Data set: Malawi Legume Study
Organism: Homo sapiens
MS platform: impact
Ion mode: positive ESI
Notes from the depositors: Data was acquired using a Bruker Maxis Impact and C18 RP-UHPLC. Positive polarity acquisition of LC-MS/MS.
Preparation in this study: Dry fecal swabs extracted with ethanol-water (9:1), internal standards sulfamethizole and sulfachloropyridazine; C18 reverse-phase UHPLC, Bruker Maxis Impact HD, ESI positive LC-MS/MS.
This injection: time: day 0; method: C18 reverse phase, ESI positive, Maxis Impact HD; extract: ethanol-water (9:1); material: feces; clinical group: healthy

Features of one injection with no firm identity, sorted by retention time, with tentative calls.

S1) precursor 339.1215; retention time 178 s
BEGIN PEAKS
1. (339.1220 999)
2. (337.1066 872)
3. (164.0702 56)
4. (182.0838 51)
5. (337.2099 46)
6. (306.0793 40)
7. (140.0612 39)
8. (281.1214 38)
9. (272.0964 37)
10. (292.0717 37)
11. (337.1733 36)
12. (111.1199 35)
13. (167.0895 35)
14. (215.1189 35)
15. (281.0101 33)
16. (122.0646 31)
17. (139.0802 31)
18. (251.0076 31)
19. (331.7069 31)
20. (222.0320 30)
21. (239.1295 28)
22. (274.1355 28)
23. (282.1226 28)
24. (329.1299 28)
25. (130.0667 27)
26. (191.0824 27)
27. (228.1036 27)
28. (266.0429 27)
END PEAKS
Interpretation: The ion is C18H20NaO5+. Another ion of the same compound would help confirm this.

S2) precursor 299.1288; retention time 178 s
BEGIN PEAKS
1. (281.1181 999) C18H17O3+ loss of H2O
2. (133.0643 311) C9H9O+
3. (282.1194 303)
4. (107.0498 211) C7H7O+
5. (145.0648 199) C10H9O+
6. (187.0779 168)
7. (263.1083 140) C18H15O2+ loss of 2 H2O
8. (205.0890 81)
9. (239.1133 80)
10. (161.0585 79) C10H9O2+
11. (180.0745 76)
12. (221.0978 75) C16H13O+ loss of C2H6O3
13. (179.0699 72) C10H11O3+
14. (178.0764 54)
15. (146.0676 53)
16. (235.0729 50)
17. (159.0812 45) C11H11O+
18. (126.0773 44)
19. (264.7807 40)
20. (171.0823 37)
21. (177.0753 37)
22. (283.1255 36)
23. (149.0570 35)
24. (231.0829 35)
25. (189.0696 33)
26. (263.9708 31)
27. (289.1634 31)
28. (139.0974 29)
END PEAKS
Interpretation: Tentatively Enterolactone, O=C1OCC(Cc2cccc(O)c2)C1Cc1cccc(O)c1 (C18H18O4, [M+H]+). (p = 0.56).
Ranked candidates for C18H18O4 [M+H]+: Enterolactone, O=C1OCC(Cc2cccc(O)c2)C1Cc1cccc(O)c1 0.56 | O=C(O)CCc1ccc2c(c1)CCC(c1ccc(O)cc1)O2 (in silico) 0.03 | none of these 0.41

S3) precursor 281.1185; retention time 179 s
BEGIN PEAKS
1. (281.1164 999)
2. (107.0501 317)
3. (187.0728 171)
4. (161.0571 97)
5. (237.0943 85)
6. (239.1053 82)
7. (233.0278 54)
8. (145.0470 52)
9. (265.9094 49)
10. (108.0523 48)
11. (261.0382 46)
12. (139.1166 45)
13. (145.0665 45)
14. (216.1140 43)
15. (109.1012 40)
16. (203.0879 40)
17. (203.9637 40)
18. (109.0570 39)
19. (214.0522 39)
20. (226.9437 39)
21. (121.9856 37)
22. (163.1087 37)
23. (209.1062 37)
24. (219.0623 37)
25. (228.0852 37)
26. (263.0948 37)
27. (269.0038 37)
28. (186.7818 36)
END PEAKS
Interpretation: The ion is C18H17O3+. This scan alone may not settle the call.

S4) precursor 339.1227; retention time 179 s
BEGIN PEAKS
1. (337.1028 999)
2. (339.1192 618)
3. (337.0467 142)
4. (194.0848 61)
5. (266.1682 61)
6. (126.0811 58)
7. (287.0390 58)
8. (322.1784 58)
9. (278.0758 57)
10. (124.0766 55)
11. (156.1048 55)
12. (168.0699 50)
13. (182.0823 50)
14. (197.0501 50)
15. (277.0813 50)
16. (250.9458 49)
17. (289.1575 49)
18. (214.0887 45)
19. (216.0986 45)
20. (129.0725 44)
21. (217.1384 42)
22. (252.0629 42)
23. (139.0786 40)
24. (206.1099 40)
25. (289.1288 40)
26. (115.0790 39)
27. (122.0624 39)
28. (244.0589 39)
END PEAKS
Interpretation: The ion is C18H20NaO5+. Another ion of the same compound would help confirm this.

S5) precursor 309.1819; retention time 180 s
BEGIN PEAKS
1. (291.1711 999) C16H23N2O3+ loss of H2O
2. (126.0901 687) C7H12NO+
3. (166.0865 563) C9H12NO2+
4. (184.0980 310) C9H14NO3+
5. (83.0871 218)
6. (309.1832 201) C16H25N2O4+ precursor
7. (185.0991 105)
8. (292.1745 92)
9. (224.9276 89)
10. (233.1524 85) C15H21O2+ loss of CH4N2O2
11. (121.0323 81)
12. (180.1207 79)
13. (200.0710 74)
14. (197.0826 72)
15. (167.0966 70)
16. (149.1045 68)
17. (275.2218 65)
18. (278.1106 65)
19. (227.0600 63)
20. (277.1533 63) C15H21N2O3+ loss of CH4O
21. (84.0872 61)
22. (165.1140 59)
23. (179.8649 59)
24. (215.1077 59) C14H15O2+ loss of C2H10N2O2
25. (242.0576 59)
26. (169.0546 57)
27. (186.1080 57)
28. (252.1051 57)
END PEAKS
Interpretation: Best ion formula, uncertain: C16H25N2O4+. (p = 0.86)

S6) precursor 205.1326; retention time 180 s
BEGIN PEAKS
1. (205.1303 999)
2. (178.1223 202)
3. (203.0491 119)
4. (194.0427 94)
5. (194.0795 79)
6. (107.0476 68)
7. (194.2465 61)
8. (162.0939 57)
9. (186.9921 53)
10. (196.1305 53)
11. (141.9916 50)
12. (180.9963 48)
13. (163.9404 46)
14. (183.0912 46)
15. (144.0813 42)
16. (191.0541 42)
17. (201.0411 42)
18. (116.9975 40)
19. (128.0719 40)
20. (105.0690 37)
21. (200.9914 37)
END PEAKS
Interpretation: Best ion formula, uncertain: C10H18N2NaO+. This scan alone may not settle the call.

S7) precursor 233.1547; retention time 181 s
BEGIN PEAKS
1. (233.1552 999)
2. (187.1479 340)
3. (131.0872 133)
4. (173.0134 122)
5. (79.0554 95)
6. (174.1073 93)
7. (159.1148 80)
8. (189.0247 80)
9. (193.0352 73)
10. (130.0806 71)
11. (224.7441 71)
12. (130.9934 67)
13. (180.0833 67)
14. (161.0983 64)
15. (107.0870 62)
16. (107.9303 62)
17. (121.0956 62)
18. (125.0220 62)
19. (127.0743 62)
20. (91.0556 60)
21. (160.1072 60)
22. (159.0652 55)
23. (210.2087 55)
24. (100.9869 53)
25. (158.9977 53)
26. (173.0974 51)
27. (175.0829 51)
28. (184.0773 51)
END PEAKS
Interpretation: C15H21O2+; most likely C15H20O2 as [M+H]+. No structure assigned.

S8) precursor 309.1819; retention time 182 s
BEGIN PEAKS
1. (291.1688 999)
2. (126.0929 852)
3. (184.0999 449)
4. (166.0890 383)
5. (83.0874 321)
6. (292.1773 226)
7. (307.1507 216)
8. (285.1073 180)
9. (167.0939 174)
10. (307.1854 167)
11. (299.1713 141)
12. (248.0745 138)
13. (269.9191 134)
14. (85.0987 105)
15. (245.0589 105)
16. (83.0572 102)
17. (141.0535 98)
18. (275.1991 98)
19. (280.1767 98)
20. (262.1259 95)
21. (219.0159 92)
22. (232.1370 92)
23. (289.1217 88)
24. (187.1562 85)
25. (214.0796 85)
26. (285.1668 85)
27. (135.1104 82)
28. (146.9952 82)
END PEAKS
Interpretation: C16H25N2O4+; most likely C16H24N2O4 as [M+H]+. No structure assigned. Some main peaks are unassigned, so the spectrum may be mixed.

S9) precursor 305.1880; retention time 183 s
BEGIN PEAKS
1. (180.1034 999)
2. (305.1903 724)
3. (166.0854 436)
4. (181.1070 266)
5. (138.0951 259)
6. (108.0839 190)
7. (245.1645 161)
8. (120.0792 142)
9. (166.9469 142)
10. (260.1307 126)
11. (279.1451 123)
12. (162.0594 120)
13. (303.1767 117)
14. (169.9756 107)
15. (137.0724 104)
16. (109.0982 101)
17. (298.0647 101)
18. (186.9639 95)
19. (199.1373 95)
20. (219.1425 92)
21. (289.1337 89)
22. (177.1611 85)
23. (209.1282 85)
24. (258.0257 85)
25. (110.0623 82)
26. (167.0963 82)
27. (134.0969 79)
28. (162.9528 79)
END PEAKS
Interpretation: Mass differences fit C2H7N to 260.1307. Fragments with one fitting formula: 134.0969 C9H12N+. No confident formula. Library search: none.

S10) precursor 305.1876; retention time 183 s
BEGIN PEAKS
1. (180.1013 999) C10H14NO2+
2. (305.1882 458) C17H25N2O3+ precursor
3. (166.0862 300) C9H12NO2+
4. (138.0921 196) C8H12NO+
5. (245.1667 170) C15H21N2O+ loss of C2H4O2
6. (181.1046 111)
7. (95.0875 65)
8. (120.0766 65)
9. (124.0712 65)
10. (121.0873 64) C5H13O3+
11. (168.0846 48)
12. (109.0716 46)
13. (164.0779 46)
14. (245.0281 46)
15. (169.1032 42)
16. (260.1139 38)
17. (245.1364 37)
18. (270.0907 37)
19. (134.0989 36)
20. (265.0365 36)
21. (179.1031 33)
22. (303.1001 33)
23. (110.0618 32)
24. (235.1486 32)
25. (181.0087 31)
26. (277.1968 31)
27. (283.0409 31)
28. (149.1311 30)
END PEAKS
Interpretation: Best ion formula, uncertain: C17H25N2O3+. This scan alone may not settle the call. (p = 0.63)

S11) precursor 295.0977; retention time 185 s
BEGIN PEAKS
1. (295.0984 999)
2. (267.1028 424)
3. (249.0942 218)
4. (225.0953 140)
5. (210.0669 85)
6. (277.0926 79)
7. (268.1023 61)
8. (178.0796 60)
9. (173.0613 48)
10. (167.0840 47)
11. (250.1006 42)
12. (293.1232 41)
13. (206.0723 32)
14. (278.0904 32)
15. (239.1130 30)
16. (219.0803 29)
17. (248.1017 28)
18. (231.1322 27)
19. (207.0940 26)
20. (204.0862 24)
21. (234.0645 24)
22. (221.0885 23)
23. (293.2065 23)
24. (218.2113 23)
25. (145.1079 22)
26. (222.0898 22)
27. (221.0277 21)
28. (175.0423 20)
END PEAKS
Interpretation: C18H15O4+; most likely C18H14O4 as [M+H]+. No structure assigned.

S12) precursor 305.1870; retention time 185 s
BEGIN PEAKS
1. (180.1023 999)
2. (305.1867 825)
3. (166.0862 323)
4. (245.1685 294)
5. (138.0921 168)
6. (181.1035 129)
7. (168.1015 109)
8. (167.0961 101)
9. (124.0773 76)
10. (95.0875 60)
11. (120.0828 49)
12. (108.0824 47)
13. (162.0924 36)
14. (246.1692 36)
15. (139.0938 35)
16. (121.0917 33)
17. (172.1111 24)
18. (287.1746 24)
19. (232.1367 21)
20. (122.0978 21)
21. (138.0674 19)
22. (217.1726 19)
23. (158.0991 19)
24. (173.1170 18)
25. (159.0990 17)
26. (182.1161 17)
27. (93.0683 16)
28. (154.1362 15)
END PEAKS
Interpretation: Candidate ion formulas, none certain: C17H25N2O3+ (49% of fragment height). Top candidate: [M+H]+ of C17H24N2O3. If C17H25N2O3+: main product ions: 180.1023 C10H14NO2+, 168.1015 C9H14NO2+, 166.0862 C9H12NO2+, 138.0921 C8H12NO+. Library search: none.

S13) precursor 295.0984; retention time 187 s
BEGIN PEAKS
1. (295.0984 999) C18H15O4+ precursor
2. (267.1026 542) C17H15O3+ loss of CO
3. (225.0942 231)
4. (249.0921 168) C17H13O2+ loss of CH2O2
5. (268.1038 160)
6. (207.0814 148) C15H11O+ loss of C3H4O3
7. (178.0792 98)
8. (221.0906 90)
9. (259.1609 70)
10. (221.8592 65)
11. (231.0821 60) C17H11O+ loss of CH2O2 + H2O
12. (182.0732 53)
13. (176.0612 52)
14. (120.0805 50)
15. (219.1004 48)
16. (223.0757 48) C15H11O2+ loss of C3H4O2
17. (253.0837 47)
18. (273.0780 47)
19. (171.1198 45)
20. (263.0603 45)
21. (159.0688 43)
22. (293.1210 43)
23. (123.1162 42)
24. (168.1002 42)
25. (247.1285 42)
26. (149.0593 40) C9H9O2+
27. (170.0854 40)
28. (277.0701 40)
END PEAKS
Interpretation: Best ion formula, uncertain: C18H15O4+. (p = 0.61)

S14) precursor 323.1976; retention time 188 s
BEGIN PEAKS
1. (168.1028 999) C9H14NO2+
2. (305.1867 689) C17H25N2O3+ loss of H2O
3. (180.1031 374) C10H14NO2+
4. (108.0816 156) C7H10N+
5. (166.0890 155)
6. (306.1920 106)
7. (245.1658 98) C15H21N2O+ loss of C2H6O3
8. (169.1082 77)
9. (323.1974 52) C17H27N2O4+ precursor
10. (138.0935 48)
11. (124.0764 42) C7H10NO+
12. (156.1006 41)
13. (120.0799 26)
14. (109.0841 26)
15. (150.0922 23)
16. (181.1087 20)
17. (167.0957 18)
18. (170.1101 16)
19. (217.1731 16)
20. (121.0896 15)
21. (321.1397 14)
22. (157.1088 13)
23. (198.1187 13)
24. (95.0872 12)
25. (287.1817 12)
26. (218.1167 12)
27. (270.1518 11)
28. (139.0951 11)
END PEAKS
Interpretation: Best ion formula, uncertain: C17H27N2O4+. (p = 0.64)

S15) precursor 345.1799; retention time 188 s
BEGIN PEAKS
1. (345.1805 999) C17H26N2NaO4+ precursor
2. (327.1693 515) C17H24N2NaO3+ loss of H2O
3. (328.1726 118)
4. (190.0861 77) C11H12NO2+
5. (305.1880 74) C17H25N2O3+ loss of HNaO
6. (267.1026 55)
7. (168.1060 48)
8. (185.0903 46) C6H14N2NaO3+
9. (237.0732 41)
10. (295.0971 41)
11. (202.0863 39) C12H12NO2+
12. (258.1226 38)
13. (119.0834 37)
14. (170.0330 36)
15. (331.9826 36)
16. (180.1100 34)
17. (267.1531 34)
18. (335.1130 34)
19. (191.0919 33)
20. (286.0689 33)
21. (148.0743 32) C7H11NNaO+
22. (287.0986 32) C13H16N2NaO4+ loss of C4H10
23. (169.1038 30)
24. (212.0532 30)
25. (156.0737 29)
26. (173.1220 29)
27. (183.0400 29) C7H7N2O4+
28. (273.9858 29)
END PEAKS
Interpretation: Best ion formula, uncertain: C17H26N2NaO4+. Another ion of the same compound would help confirm this. (p = 0.75)

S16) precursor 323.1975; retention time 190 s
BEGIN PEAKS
1. (168.1022 999) C9H14NO2+
2. (305.1875 579) C17H25N2O3+ loss of H2O
3. (180.1041 373)
4. (166.0858 130) C9H12NO2+
5. (306.1895 120)
6. (108.0820 118) C7H10N+
7. (138.0918 68) C8H12NO+
8. (245.1676 57)
9. (156.1045 47)
10. (169.1057 44)
11. (167.0932 35)
12. (150.0895 32)
13. (124.0744 27)
14. (157.1065 27)
15. (218.1167 25)
16. (95.0856 24)
17. (198.1107 23)
18. (120.0841 22)
19. (305.1265 21)
20. (217.1724 16)
21. (138.0417 16)
22. (233.1410 16)
23. (287.1770 16)
24. (321.2386 15)
25. (138.0685 14)
26. (307.1928 14)
27. (121.0875 14)
28. (93.0591 13)
END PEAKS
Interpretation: Best ion formula, uncertain: C17H27N2O4+. (p = 0.64)

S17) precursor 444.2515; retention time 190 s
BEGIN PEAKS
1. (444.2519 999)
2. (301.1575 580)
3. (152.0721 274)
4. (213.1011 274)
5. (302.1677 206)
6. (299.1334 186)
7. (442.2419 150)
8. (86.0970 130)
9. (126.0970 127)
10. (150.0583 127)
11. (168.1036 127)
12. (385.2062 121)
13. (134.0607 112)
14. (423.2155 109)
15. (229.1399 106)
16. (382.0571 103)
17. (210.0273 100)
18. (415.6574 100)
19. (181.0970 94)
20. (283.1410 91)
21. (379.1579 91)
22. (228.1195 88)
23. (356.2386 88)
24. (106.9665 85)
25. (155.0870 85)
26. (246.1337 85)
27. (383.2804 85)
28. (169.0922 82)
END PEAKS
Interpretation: Fragments with one fitting formula: 86.0970 C5H12N+. Often a marker: 86.0970 (leucine or isoleucine immonium); isomers are possible. No confident formula. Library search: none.

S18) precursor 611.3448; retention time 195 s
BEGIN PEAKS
1. (611.3429 999) C33H47N4O7+ precursor
2. (345.1804 459) C19H25N2O4+
3. (470.2646 390) C26H36N3O5+
4. (609.3316 377)
5. (343.1635 203)
6. (344.1686 144) C16H26NO7+
7. (486.2626 142)
8. (471.2752 111) C28H39O6+
9. (303.1660 97) C12H23N4O5+
10. (487.2592 97)
11. (285.1652 75)
12. (606.6066 75)
13. (126.0685 67)
14. (593.3373 61) C33H45N4O6+ loss of H2O
15. (224.0915 56) C11H14NO4+
16. (286.1618 54) C9H24N3O7+
17. (306.1439 54) C15H20N3O4+
18. (124.0764 52) C7H10NO+
19. (202.0893 52)
20. (287.1333 52) C11H19N4O5+
21. (310.8553 52)
22. (437.9719 52)
23. (178.0855 51) C10H12NO2+
24. (537.5455 51)
25. (194.1214 49)
26. (382.0560 49)
27. (577.1313 49)
28. (177.0154 47) C4H5N2O6+
END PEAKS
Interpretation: C33H47N4O7+; most likely C33H46N4O7 as [M+H]+. No structure assigned. This scan alone may not settle the call. (p = 0.72)

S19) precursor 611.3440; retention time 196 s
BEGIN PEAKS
1. (611.3460 999) C33H47N4O7+ precursor
2. (345.1815 564) C19H25N2O4+
3. (470.2653 388) C26H36N3O5+
4. (486.2577 177) C26H36N3O6+
5. (346.1833 105)
6. (344.1716 92) C16H26NO7+
7. (343.1630 87)
8. (609.3360 87)
9. (166.0892 85)
10. (180.1027 79) C10H14NO2+
11. (487.2708 74) C28H39O7+
12. (285.1643 65)
13. (305.1778 59)
14. (453.0814 57)
15. (178.0851 53)
16. (321.1848 44) C22H25O2+
17. (561.6361 44)
18. (249.7264 42)
19. (420.0723 41)
20. (252.1071 40) C9H18NO7+
21. (282.1390 40)
22. (90.9319 39)
23. (143.0482 39)
24. (162.0742 39)
25. (241.1987 39)
26. (469.0152 38)
27. (194.0797 36)
28. (331.0140 36)
END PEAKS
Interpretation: C33H47N4O7+; most likely C33H46N4O7 as [M+H]+. No structure assigned. This scan alone may not settle the call. (p = 0.74)
